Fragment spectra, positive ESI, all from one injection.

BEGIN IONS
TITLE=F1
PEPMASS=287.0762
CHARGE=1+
55.9881 2
71.0498 8 C4H7O+
89.9138 2
95.0496 4 C6H7O+
97.0289 5 C5H5O2+
99.0444 37 C5H7O2+
100.0394 3
115.0389 7 C5H7O3+
127.0391 31 C6H7O3+
143.0336 5 C6H7O4+
145.0496 100 C6H9O4+
152.0713 3
154.0864 3
163.0410 2
170.0819 2
180.0650 3
181.0497 4 C9H9O4+
189.0335 3
190.8455 3
213.0705 3
221.1210 12
END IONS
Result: Ion formula probably C12H15O8+. Confidence 0.66. Eluted at 0.4 min.

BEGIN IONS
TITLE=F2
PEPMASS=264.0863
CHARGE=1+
84.0450 51 C4H6NO+
91.0548 67 C7H7+
102.0553 31 C4H8NO2+
130.0500 100 C5H8NO3+
148.0605 33 C5H10NO4+
170.0965 6
178.0866 5 C10H12NO2+ (C3H2O3 lost)
178.1451 5
192.1004 8
202.0862 13 C12H12NO2+ (CH2O3 lost)
206.0447 9 C10H8NO4+ (C3H6O lost)
206.0808 6 C11H12NO3+ (C2H2O2 lost)
220.0963 20
224.2723 12
248.0574 10
248.0913 22
END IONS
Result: C13H14NO5+; most likely C13H13NO5 as [M+H]+. No structure assigned. Confidence 0.71. Eluted at 1.9 min.

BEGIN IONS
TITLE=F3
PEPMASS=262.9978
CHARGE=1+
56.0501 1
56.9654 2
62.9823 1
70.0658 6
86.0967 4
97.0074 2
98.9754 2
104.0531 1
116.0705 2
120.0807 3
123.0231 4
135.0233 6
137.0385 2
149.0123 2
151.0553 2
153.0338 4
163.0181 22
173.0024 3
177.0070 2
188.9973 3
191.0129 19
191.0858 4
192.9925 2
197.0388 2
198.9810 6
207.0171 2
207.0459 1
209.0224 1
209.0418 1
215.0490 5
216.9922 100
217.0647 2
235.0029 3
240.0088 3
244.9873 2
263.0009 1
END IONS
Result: Mass differences fit CH2O2 to 216.9922. Formula: undetermined. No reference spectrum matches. Eluted at 0.3 min.

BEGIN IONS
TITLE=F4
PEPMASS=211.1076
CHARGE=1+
69.0339 5 C4H5O+
70.0658 39 C4H8N+
73.0402 5 C2H5N2O+
81.0704 8 C6H9+
85.0400 37 C3H5N2O+
86.0970 42 C5H12N+
91.0547 10 C7H7+
93.0702 16 C7H9+
95.0494 21 C6H7O+
96.0808 6 C6H10N+
97.0292 7 C5H5O2+
98.0603 15 C5H8NO+
109.0649 12 C7H9O+
111.0444 7 C6H7O2+
113.0349 35 C4H5N2O2+ (C6H10O lost)
113.1075 37 C6H13N2+ (C4H2O3 lost)
113.1409 5
114.0917 5 C6H12NO+ (C4H3NO2 lost)
116.9661 5
119.0492 17 C8H7O+ (C2H8N2O2 lost)
121.0651 21 C8H9O+ (C2H6N2O2 lost)
123.0442 23 C7H7O2+ (C3H8N2O lost)
137.0598 41 C8H9O2+ (C2H6N2O lost)
141.0545 5 C7H9O3+ (C3H6N2 lost)
141.1022 100 C7H13N2O+ (C3H2O2 lost)
144.9631 5
147.0445 28 C9H7O2+ (CH8N2O lost)
151.0390 5 C8H7O3+ (C2H8N2 lost)
154.0357 5
165.0547 57 C9H9O3+ (CH6N2 lost)
165.0891 5
169.0973 20 C8H13N2O2+ (C2H2O lost)
183.0647 18
183.1494 13
193.0496 46
211.1090 31 C10H15N2O3+ precursor
END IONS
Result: Ion formula probably C10H15N2O3+. Confidence 0.75. Eluted at 0.7 min.

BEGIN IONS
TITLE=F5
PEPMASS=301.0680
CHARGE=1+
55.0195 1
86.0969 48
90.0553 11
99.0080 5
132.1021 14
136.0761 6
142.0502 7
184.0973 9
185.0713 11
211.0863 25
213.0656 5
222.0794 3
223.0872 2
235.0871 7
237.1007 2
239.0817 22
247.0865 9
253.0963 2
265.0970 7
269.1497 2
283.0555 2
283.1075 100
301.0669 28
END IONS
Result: By mass alone: 142.0502 C6H8NO3+, 90.0553 C3H8NO2+, 86.0969 C5H12N+. Commonly read as 86.0969 (leucine or isoleucine immonium), though other structures fit. Formula: undetermined. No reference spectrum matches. Eluted at 2.0 min.

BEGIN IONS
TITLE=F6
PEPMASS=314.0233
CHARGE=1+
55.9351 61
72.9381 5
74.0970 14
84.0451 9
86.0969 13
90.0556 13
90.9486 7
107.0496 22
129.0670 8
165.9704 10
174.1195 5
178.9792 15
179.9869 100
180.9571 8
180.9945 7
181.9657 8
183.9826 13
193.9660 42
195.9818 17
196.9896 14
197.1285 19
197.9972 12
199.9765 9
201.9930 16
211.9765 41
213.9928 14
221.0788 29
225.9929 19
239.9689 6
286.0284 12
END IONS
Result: Mass differences fit CO to 286.0284. By mass alone: 107.0496 C7H7O+, 90.0556 C3H8NO2+, 86.0969 C5H12N+, 84.0451 C4H6NO+, 74.0970 C4H12N+. Formula: undetermined. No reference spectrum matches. Eluted at 0.9 min.

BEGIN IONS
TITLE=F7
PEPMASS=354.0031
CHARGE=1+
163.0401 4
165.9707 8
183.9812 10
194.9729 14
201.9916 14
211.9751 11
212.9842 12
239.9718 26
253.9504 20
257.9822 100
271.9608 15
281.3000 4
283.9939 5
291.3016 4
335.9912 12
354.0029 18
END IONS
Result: Reads as inorganic or metal-containing ion. Confidence 0.65. Eluted at 0.5 min.

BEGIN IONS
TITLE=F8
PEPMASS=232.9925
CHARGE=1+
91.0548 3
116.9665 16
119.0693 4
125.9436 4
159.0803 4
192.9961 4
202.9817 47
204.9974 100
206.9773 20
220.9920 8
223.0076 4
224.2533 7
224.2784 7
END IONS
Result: Mass differences fit CO to 204.9974, CH2O to 202.9817. Formula: undetermined. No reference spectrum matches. Eluted at 1.5 min.

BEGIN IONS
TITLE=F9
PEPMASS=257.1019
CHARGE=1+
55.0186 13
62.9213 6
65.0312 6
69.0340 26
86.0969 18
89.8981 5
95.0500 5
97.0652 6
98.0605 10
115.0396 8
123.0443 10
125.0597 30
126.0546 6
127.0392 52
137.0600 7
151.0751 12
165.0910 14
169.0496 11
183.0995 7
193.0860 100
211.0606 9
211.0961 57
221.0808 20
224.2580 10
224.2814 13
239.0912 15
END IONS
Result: Mass differences fit 2 H2O to 221.0808, CH2O2 to 211.0961, CH2O2 + H2O to 193.0860, C5H8O4 to 125.0597. By mass alone: 137.0600 C8H9O2+, 127.0392 C6H7O3+, 125.0597 C7H9O2+, 123.0443 C7H7O2+, 115.0396 C5H7O3+, 98.0605 C5H8NO+, 97.0652 C6H9O+, 86.0969 C5H12N+, 69.0340 C4H5O+. Commonly read as 86.0969 (leucine or isoleucine immonium), though other structures fit. Formula: undetermined. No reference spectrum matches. Eluted at 2.0 min.

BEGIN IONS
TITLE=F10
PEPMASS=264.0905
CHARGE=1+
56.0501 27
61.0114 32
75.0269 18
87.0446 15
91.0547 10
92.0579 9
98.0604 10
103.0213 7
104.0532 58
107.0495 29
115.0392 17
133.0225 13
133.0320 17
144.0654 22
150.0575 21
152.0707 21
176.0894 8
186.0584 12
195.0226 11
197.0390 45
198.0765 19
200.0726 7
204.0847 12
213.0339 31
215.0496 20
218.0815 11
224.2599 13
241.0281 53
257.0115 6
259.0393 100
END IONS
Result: Mass differences fit C8H13NO5 to 61.0114. By mass alone: 115.0392 C5H7O3+, 107.0495 C7H7O+, 98.0604 C5H8NO+, 91.0547 C7H7+, 87.0446 C4H7O2+, 56.0501 C3H6N+. Formula: undetermined. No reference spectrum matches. Eluted at 0.9 min.

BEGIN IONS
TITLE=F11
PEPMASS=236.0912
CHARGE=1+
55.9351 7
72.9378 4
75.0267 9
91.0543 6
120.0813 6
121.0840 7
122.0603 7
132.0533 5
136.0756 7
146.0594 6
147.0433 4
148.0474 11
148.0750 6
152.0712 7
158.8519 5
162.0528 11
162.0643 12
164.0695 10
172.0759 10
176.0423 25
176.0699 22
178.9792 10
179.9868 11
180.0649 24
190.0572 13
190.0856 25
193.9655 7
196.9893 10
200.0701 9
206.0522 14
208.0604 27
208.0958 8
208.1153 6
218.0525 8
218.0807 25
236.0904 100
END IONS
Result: Mass differences fit H2O to 218.0807, C2H4 to 208.0604, CH2O2 to 190.0856, C2H4O2 to 176.0699. By mass alone: 152.0712 C8H10NO2+, 136.0756 C8H10NO+, 122.0603 C7H8NO+, 120.0813 C8H10N+, 91.0543 C7H7+. Commonly read as 136.0756 (tyrosine immonium), 120.0813 (phenylalanine immonium), 91.0543 (benzyl or tropylium), though other structures fit. Formula: undetermined. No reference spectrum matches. Eluted at 0.8 min.

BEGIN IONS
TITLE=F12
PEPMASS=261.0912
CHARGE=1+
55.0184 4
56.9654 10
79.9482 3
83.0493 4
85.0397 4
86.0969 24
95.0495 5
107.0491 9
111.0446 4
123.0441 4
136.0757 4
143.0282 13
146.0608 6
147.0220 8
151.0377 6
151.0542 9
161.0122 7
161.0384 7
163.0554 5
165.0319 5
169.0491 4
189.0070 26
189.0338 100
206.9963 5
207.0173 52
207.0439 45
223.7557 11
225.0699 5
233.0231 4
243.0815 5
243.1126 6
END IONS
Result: By mass alone: 107.0491 C7H7O+, 86.0969 C5H12N+. Commonly read as 86.0969 (leucine or isoleucine immonium), though other structures fit. Formula: undetermined. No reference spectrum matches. Eluted at 0.4 min.

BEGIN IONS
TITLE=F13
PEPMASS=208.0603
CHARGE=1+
55.9350 7
91.0547 4 C7H7+
92.0499 3
100.0482 3
106.0655 4 C7H8N+
107.0494 3
134.0600 7 C8H8NO+ (C2H2O3 lost)
144.0446 20 C9H6NO+ (CH2O2 + H2O lost)
161.9780 3
162.0549 90 C9H8NO2+ (CH2O2 lost)
162.0904 6
165.9711 5
180.0654 64 C9H10NO3+ (CO lost)
180.1026 5
180.1205 4
183.9820 7
184.9695 6
190.0510 4
190.0862 8
208.0604 100 C10H10NO4+ precursor
END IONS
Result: C10H10NO4+; most likely C10H9NO4 as [M+H]+. No structure assigned. Confidence 0.74. Eluted at 1.6 min.

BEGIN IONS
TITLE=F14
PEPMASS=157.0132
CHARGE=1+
55.0184 1
55.0549 3
56.9653 2
65.0392 1
67.0185 1
67.0549 3
68.9976 1
69.0341 3 C4H5O+ (C2O4 lost)
69.0703 1
70.0657 1
72.0815 8
75.0446 1
75.0558 1
79.0547 1
83.0497 14
84.0814 3
87.0444 1
93.0341 1
95.0132 1
97.0288 50
97.0650 2
100.0760 3
111.0079 1
111.0204 2
111.0444 17
112.0758 2
113.0235 20 C5H5O3+ (CO2 lost)
120.0264 1
125.0233 4
125.0599 6
129.0191 1
129.0547 4
129.1025 1
130.0493 1
139.0389 10
157.0131 100 C6H5O5+ precursor
END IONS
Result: C6H5O5+; most likely C6H4O5 as [M+H]+. No structure assigned. Confidence 0.76. Eluted at 0.4 min.

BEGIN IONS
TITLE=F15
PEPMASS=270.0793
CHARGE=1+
61.0114 51 C2H5S+
75.0267 6 C3H7S+
98.0600 10 C5H8NO+
106.0651 9 C7H8N+
108.0447 10 C6H6NO+
116.1299 5
118.0653 75 C8H8N+
120.0804 7 C8H10N+
122.0611 7 C7H8NO+
130.0647 15 C9H8N+
136.0758 8 C8H10NO+
146.0598 68 C9H8NO+
147.0676 18 C9H9NO+•
150.0544 7 C8H8NO2+
150.0905 10
162.0549 10 C9H8NO2+
162.0914 9 C10H12NO+
163.0423 100 C6H11O3S+
164.0703 18 C9H10NO2+
168.0653 13 C8H10NO3+
174.0549 48 C10H8NO2+ (C2H8O2S lost)
178.0504 9 C9H8NO3+ (C3H8OS lost)
178.0859 49 C10H12NO2+ (C2H4O2S lost)
180.0638 6
198.0544 7
206.0813 74 C11H12NO3+ (CH4OS lost)
216.0659 8 C12H10NO3+ (H6OS lost)
224.0914 6 C11H14NO4+ (CH2S lost)
224.2473 6
224.2687 8
234.0753 9
242.1015 44
252.0865 7
END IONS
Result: Ion formula probably C12H16NO4S+. Confidence 0.50. Eluted at 0.4 min.

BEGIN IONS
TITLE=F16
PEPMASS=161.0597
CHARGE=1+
52.9906 6
72.0811 25
79.0547 16 C6H7+ (C4H2O2 lost)
91.0546 22 C7H7+ (C3H2O2 lost)
97.0079 8
100.0757 10
101.0793 27
103.0543 8 C8H7+ (C2H2O2 lost)
105.0702 64 C8H9+ (C2O2 lost)
108.0152 7
115.0546 39 C9H7+ (CH2O2 lost)
117.0703 9 C9H9+ (CO2 lost)
133.0649 100 C9H9O+ (CO lost)
154.9516 6
161.0591 81 C10H9O2+ precursor
END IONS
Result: C10H9O2+; most likely C10H8O2 as [M+H]+. No structure assigned. Confidence 0.89. Eluted at 0.5 min.

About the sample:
Organisms in the study include: Botrytis cinerea, Bacillus subtilis
Mass spectrometer: Q Exactive HF
This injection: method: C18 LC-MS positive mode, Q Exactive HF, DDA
Dataset: Botrytis-Bacillus - Interaction
Keywords: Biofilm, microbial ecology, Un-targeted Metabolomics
